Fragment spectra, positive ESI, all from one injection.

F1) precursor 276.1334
77.041 33
84.046 56 C4H6NO+ loss of C10H12N2O2
84.084 44
86.101 39
92.061 32
93.072 46
103.054 94 C8H7+ loss of C6H11N3O3
104.063 35
110.073 30
110.095 36
120.081 999 C8H10N+ loss of C6H8N2O3
121.085 107
124.025 35
128.071 30
128.894 33
140.055 36
145.051 31
146.059 40
148.045 33
186.089 120 C7H12N3O3+ loss of C7H6
209.164 34
213.101 38
216.136 43
231.111 140 C13H15N2O2+ loss of CH3NO
242.034 31
259.105 38
269.046 31
Call: Tentative composition C14H18N3O3+. Class: Carboxylic acids and derivatives. (p = 0.58). Retention time: 80 s.

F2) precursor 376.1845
86.097 122 C5H12N+
101.853 84
116.071 504 C5H10NO2+
119.089 79
126.097 94
129.104 170 C6H13N2O+
129.126 102
130.049 115 C5H8NO3+
135.899 87
136.076 999 C8H10NO+
137.081 102
143.115 119
147.115 79
151.138 82
154.057 82
183.106 91
185.090 96
210.166 79
213.119 123
213.950 92
220.097 79 C12H14NO3+ loss of C7H12N2O2
220.120 88 C9H18NO5+ loss of C10H8N2
231.002 79
233.128 868 C13H17N2O2+ loss of C6H9NO3
242.118 92 C15H16NO2+ loss of C4H10N2O3
277.071 88
279.129 153
364.198 90
Call: [M+H]+ of C19H25N3O5; a weak lead is Pro-Tyr-Pro, O=C(NC(Cc1ccc(O)cc1)C(=O)N1CCCC1C(=O)O)C1CCCN1 or something close to it. A better scan would help confirm this. (p = 0.50). Retention time: 82 s.
Possible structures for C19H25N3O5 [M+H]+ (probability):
  Pro-Tyr-Pro, O=C(NC(Cc1ccc(O)cc1)C(=O)N1CCCC1C(=O)O)C1CCCN1 0.39
  Tyr-Pro-Pro, NC(Cc1ccc(O)cc1)C(=O)N1CCCC1C(=O)N1CCCC1C(=O)O 0.03
  none of these 0.58

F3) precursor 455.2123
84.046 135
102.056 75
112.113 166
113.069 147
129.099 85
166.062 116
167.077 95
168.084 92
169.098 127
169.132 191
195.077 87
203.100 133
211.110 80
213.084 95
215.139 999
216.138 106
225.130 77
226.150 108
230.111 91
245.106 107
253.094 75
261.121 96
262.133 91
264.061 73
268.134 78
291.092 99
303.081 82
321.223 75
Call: By mass alone: 112.113 C7H14N+, 102.056 C4H8NO2+, 84.046 C4H6NO+. Retention time: 79 s.

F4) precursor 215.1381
81.046 109 C4H5N2+ loss of C6H14O3
82.067 106
86.060 102 C4H8NO+ loss of C6H11NO2
91.053 107 C7H7+ loss of C3H12N2O3
104.053 92
108.080 87 C7H10N+ loss of C3H9NO3
109.074 107
114.072 104
114.086 93
115.052 104 C4H7N2O2+ loss of C6H12O
117.061 133
120.081 116 C8H10N+ loss of C2H9NO3
126.046 109
128.067 87
130.066 87 C9H8N+ loss of CH11NO3
134.010 96
142.063 145
143.073 167 C7H11O3+ loss of C3H8N2
144.081 999 C10H10N+ loss of H9NO3
145.083 344
156.077 168
163.119 93
165.030 87
170.154 98
176.092 90
195.120 113
196.940 98
202.924 119
Call: Tentative composition C10H19N2O3+. May be an in-source fragment. (p = 0.72). Retention time: 98 s.

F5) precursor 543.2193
73.979 55
86.099 56
96.051 70
119.105 59
131.062 80 C8H7N2+
156.082 61 C11H10N+
171.109 116
174.088 56
196.087 55
199.110 91
215.138 255
230.116 113
236.099 59 C9H15N3NaO3+
248.031 57
256.146 56 C15H18N3O+
269.209 62
273.118 68
283.105 999
284.108 205
284.150 57
285.107 85
291.144 58
296.120 56
316.188 85
330.976 61
335.093 197
351.022 58
494.227 58 C27H32N3O6+ loss of CNNa
Call: Ion formula C28H32N4NaO6+; adduct and structure open. A better scan would help confirm this. (p = 0.96). Retention time: 91 s.

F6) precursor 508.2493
93.048 68
110.073 999 C5H8N3+
111.073 199
144.062 66
156.076 91
157.080 64
166.061 108 C7H8N3O2+
169.060 85 C7H9N2O3+
181.107 117
182.108 98
207.111 89
209.103 171
227.113 758
245.062 107
245.109 86
271.016 65
283.106 103
287.084 68
306.141 86 C10H20N5O6+
336.150 86 C11H22N5O7+ loss of C11H12N2
391.207 244
392.208 167
393.205 71
419.206 221 C19H27N6O5+ loss of C3H7NO2
420.209 74
422.079 67
437.204 73 C20H29N4O7+ loss of C2H5N3
508.251 563 C22H34N7O7+ (precursor)
Call: Ion C22H34N7O7+, likely [M+H]+ of C22H33N7O7; structure open. A better scan would help confirm this. (p = 0.88). Retention time: 101 s.
Possible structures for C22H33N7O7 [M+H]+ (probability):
  CCC(C)C(NC(=O)CNC(=O)C1CCC(=O)N1)C(=O)NC(Cc1cnc[nH]1)C(=O)NC(C)C(=O)O (in silico) 0.17
  none of these 0.83

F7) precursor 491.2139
110.098 85 C7H12N+
144.070 93
147.076 156 C5H11N2O3+
149.026 132 C5H9O3S+
154.049 183
158.094 104 C6H12N3O2+
166.059 118
171.076 262 C7H11N2O3+
181.060 129 C8H9N2O3+
181.096 135 C9H13N2O2+
182.043 497
183.148 190 C10H19N2O+
200.071 99
212.110 96
217.081 88
229.153 999 C11H21N2O3+
230.160 124 C12H24NOS+
239.107 95
240.166 96
244.129 137 C10H18N3O4+
261.125 116
263.069 148
264.073 91 C9H14NO8+
271.091 110
285.056 90 C11H13N2O5S+
336.150 116 C14H26NO6S+ loss of C6H9N3O2
357.088 86
465.148 113
Call: Ion C20H35N4O8S+, likely [M+H]+ of C20H34N4O8S; structure open. Class: Polypeptides. A better scan would help confirm this. (p = 0.90). Retention time: 98 s.

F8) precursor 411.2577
86.099 78
95.062 67 C5H7N2+
113.065 67
116.071 277 C5H10NO2+
124.111 64 C8H14N+
129.104 67 C6H13N2O+
130.048 137
143.117 91 C7H15N2O+
144.082 116 C10H10N+
147.077 84 C5H11N2O3+
152.087 76
171.151 147 C9H19N2O+
179.080 67
196.058 68
199.145 65 C10H19N2O2+
202.160 78 C14H20N+
213.122 999
214.125 128
219.107 119
220.985 62
224.075 66
227.097 151
235.115 61 C17H15O+ loss of C3H20N4O4
236.170 64
244.130 145 C10H18N3O4+ loss of C10H17NO
255.141 66 C17H19O2+ loss of C3H16N4O3
302.088 68
304.220 67
Call: Tentative composition C20H35N4O5+. A better scan would help confirm this. (p = 0.59). Retention time: 95 s.
Possible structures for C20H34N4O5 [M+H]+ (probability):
  CC(C)C(N)C(=O)NC(C(=O)N1CCCC1C(=O)N1CCCC1C(=O)O)C(C)C 0.41
  none of these 0.59

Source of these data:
MS platform: maxis
Preparation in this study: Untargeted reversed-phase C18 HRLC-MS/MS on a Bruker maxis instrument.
Run type: medium control
Medium: RPMI
Study: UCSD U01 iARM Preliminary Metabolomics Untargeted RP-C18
